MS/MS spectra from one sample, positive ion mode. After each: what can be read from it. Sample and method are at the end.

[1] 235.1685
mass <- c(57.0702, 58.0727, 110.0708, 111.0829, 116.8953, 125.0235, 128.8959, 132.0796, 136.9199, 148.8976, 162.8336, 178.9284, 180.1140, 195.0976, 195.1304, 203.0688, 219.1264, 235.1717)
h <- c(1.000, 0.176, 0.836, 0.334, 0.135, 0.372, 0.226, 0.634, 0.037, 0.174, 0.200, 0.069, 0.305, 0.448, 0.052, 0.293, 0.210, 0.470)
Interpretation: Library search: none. Formula: undetermined. Small ions: 57.0702 C4H9+. tR 1.0 min.

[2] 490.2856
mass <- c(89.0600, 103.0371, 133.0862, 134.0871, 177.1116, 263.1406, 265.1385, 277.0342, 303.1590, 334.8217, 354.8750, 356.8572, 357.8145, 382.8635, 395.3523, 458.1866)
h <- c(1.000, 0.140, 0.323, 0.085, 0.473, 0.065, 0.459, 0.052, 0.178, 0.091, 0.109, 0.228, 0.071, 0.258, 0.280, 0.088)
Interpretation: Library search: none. Formula: undetermined. Small ions: 133.0862 C6H13O3+, 89.0600 C4H9O2+. Often a marker: 133.0862 (polyethylene glycol unit), 89.0600 (polyethylene glycol unit); isomers are possible. tR 1.1 min.

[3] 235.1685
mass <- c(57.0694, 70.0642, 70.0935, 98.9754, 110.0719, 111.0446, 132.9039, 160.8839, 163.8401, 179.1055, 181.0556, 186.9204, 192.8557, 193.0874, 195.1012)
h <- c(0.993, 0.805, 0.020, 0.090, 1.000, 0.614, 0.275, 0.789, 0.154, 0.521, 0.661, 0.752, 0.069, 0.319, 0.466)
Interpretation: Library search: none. Formula: undetermined. Neutral losses: C4H8 to 179.1055. Small ions: 111.0446 C6H7O2+. tR 1.6 min.

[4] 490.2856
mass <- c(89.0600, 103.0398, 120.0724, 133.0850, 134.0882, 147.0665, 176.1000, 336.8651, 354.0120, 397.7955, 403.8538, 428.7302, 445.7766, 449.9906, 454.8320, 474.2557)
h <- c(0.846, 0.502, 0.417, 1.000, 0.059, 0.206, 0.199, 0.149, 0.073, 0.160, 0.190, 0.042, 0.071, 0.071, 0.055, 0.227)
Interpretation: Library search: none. Formula: undetermined. Small ions: 147.0665 C7H7N4+, 89.0600 C4H9O2+. Often a marker: 89.0600 (polyethylene glycol unit); isomers are possible. tR 1.6 min.

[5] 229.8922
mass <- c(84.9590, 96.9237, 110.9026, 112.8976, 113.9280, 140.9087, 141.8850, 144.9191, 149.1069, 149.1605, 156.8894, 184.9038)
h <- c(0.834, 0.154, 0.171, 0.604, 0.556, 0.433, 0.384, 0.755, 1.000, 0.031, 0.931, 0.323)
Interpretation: Reads as inorganic or metal-containing ion. Estimated probability 0.65. tR 2.4 min.

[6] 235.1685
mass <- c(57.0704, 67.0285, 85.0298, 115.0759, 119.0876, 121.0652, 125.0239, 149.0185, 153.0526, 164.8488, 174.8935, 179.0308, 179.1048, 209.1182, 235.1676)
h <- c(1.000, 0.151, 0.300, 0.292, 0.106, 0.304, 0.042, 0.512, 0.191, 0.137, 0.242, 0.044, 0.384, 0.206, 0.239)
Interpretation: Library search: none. Formula: undetermined. Neutral losses: C4H8 to 179.1048. Small ions: 121.0652 C8H9O+. tR 2.6 min.

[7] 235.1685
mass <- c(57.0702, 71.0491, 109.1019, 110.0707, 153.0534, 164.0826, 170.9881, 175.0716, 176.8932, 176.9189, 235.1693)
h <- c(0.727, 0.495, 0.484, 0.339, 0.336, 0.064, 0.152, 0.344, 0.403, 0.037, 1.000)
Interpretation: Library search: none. Formula: undetermined. Small ions: 71.0491 C4H7O+, 57.0702 C4H9+. tR 3.0 min.

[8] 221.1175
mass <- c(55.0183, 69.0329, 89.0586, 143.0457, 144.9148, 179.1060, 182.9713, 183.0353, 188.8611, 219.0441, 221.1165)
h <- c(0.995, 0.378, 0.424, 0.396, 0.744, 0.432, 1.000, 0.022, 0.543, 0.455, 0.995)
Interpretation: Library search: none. Formula: undetermined. Neutral losses: C2H2O to 179.1060. Small ions: 55.0183 C3H3O+. tR 3.2 min.

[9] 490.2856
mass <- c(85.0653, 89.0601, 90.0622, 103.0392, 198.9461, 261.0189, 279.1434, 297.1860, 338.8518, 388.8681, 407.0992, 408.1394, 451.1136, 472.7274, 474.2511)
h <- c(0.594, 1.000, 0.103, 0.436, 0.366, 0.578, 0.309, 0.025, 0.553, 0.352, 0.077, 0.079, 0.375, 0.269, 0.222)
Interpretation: Ion formula probably C20H44NO12+. This scan alone may not settle the call. tR 3.2 min.

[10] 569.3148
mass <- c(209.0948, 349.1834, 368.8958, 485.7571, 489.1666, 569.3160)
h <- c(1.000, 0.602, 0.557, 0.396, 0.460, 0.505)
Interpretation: [M+Na]+ of C24H50O13; a weak lead is dodecaethylene glycol, OCCOCCOCCOCCOCCOCCOCCOCCOCCOCCOCCOCCO or something close to it. Another ion of the same compound would help confirm this. Estimated probability 0.69. tR 3.2 min.
Peaks: 349.1834 C14H30NaO8+ | 569.3160 precursor

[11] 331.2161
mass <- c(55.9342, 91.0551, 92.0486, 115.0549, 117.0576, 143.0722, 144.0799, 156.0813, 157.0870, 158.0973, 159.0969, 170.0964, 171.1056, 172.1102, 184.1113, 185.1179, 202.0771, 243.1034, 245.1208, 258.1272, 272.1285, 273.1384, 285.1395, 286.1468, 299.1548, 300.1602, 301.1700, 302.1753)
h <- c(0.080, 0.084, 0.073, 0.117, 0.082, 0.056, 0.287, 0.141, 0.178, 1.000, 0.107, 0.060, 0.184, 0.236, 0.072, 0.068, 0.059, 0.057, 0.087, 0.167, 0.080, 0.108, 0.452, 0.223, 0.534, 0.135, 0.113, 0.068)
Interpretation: Ion formula probably C23H27N2+. This scan alone may not settle the call. tR 3.4 min.

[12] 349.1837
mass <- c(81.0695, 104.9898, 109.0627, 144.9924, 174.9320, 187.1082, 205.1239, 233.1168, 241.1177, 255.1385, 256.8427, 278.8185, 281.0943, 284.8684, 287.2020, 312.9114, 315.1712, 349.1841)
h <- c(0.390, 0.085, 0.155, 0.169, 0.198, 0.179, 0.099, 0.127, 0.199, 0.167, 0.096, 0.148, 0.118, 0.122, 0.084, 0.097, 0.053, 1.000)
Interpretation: Ion formula probably C14H30NaO8+. Another ion of the same compound would help confirm this. tR 3.7 min.

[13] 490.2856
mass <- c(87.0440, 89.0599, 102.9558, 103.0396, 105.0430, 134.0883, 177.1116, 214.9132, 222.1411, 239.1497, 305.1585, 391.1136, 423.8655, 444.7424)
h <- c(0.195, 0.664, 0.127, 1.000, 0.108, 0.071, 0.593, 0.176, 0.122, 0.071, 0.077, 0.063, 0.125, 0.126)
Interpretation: Ion formula probably C20H44NO12+. Estimated probability 0.79. tR 3.8 min.
Peaks: 87.0440 C4H7O2+ | 89.0599 C4H9O2+ | 103.0396 C4H7O3+ | 177.1116 C8H17O4+ | 222.1411 C17H18+• | 239.1497 C10H23O6+

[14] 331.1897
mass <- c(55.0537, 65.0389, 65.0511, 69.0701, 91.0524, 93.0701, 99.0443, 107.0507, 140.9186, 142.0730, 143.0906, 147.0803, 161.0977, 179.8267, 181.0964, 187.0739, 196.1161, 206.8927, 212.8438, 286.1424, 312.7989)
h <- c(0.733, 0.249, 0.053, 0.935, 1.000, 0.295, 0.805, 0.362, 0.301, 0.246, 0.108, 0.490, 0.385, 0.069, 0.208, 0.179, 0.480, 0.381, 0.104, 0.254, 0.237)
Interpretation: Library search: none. Formula: undetermined. Small ions: 99.0443 C5H7O2+, 93.0701 C7H9+, 69.0701 C5H9+, 65.0389 C5H5+. tR 3.9 min.

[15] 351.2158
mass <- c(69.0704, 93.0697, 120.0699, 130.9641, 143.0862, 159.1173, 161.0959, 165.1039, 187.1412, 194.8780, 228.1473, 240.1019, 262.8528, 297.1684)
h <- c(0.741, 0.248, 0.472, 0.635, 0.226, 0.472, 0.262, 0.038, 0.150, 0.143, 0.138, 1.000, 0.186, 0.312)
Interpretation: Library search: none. Formula: undetermined. Small ions: 161.0959 C11H13O+, 159.1173 C12H15+, 93.0697 C7H9+. tR 4.5 min.

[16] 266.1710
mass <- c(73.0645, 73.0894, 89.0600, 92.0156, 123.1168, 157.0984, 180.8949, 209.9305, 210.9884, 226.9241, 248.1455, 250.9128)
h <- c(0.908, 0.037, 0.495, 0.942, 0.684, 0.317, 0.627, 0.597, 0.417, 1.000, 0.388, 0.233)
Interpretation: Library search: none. Formula: undetermined. Small ions: 123.1168 C9H15+, 89.0600 C4H9O2+, 73.0645 C4H9O+. Often a marker: 89.0600 (polyethylene glycol unit); isomers are possible. tR 4.6 min.

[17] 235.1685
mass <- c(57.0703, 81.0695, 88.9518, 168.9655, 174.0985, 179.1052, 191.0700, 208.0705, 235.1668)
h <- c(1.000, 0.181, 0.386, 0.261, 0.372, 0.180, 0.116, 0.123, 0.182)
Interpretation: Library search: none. Formula: undetermined. Neutral losses: C4H8 to 179.1052. Small ions: 81.0695 C6H9+, 57.0703 C4H9+. tR 4.7 min.

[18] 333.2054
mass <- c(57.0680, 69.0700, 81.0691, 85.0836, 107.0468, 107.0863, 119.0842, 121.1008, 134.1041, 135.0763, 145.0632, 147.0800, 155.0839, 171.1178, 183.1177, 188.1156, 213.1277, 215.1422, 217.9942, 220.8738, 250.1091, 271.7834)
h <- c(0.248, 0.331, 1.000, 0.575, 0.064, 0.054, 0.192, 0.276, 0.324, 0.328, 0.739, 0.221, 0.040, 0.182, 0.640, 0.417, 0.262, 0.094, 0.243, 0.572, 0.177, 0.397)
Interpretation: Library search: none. Formula: undetermined. Small ions: 121.1008 C9H13+, 69.0700 C5H9+. tR 4.7 min.

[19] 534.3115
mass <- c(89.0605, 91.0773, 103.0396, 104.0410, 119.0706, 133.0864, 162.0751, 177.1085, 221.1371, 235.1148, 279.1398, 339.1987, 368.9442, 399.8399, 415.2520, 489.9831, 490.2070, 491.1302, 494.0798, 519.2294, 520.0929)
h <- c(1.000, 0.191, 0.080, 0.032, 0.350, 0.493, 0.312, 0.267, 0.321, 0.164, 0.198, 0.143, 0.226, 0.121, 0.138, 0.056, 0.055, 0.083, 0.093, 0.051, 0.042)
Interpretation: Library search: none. Formula: undetermined. Small ions: 133.0864 C6H13O3+, 119.0706 C5H11O3+. Often a marker: 133.0864 (polyethylene glycol unit); isomers are possible. tR 4.8 min.

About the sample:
Source: Tolypocladium inflatum
Acquired on: 6545 Q-TOF LC/MS
Preparation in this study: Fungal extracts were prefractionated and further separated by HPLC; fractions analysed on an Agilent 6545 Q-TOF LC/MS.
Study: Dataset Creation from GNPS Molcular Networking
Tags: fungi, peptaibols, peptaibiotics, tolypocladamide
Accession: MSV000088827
